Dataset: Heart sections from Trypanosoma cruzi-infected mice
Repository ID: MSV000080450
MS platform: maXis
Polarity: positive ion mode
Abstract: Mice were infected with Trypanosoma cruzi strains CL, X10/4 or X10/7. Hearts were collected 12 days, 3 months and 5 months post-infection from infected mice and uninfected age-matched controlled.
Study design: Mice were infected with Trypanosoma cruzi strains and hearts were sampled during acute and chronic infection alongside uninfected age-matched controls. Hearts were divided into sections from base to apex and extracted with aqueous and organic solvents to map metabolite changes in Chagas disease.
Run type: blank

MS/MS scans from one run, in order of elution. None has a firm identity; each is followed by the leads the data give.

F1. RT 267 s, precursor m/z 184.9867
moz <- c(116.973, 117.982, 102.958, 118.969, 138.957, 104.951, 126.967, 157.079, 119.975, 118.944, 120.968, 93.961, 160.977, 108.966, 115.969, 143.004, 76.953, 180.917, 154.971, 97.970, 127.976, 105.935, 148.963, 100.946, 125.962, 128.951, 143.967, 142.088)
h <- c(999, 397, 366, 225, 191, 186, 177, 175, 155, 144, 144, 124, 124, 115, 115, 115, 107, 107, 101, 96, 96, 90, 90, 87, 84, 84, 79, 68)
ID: Reads as inorganic or metal-containing ion. This scan alone may not settle the call. Estimated probability 0.78.

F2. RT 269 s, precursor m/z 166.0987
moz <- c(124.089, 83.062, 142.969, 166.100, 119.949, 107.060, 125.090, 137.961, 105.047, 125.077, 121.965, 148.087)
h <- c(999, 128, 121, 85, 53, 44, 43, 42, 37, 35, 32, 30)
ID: C8H12N3O+; most likely C8H11N3O as [M+H]+. No structure assigned.

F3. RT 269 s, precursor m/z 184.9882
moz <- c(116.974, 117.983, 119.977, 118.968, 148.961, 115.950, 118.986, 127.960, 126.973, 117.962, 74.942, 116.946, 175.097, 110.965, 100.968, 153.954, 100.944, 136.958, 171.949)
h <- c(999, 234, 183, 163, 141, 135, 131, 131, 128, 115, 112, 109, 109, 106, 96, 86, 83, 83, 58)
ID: Reads as inorganic or metal-containing ion. This scan alone may not settle the call. Estimated probability 0.74.
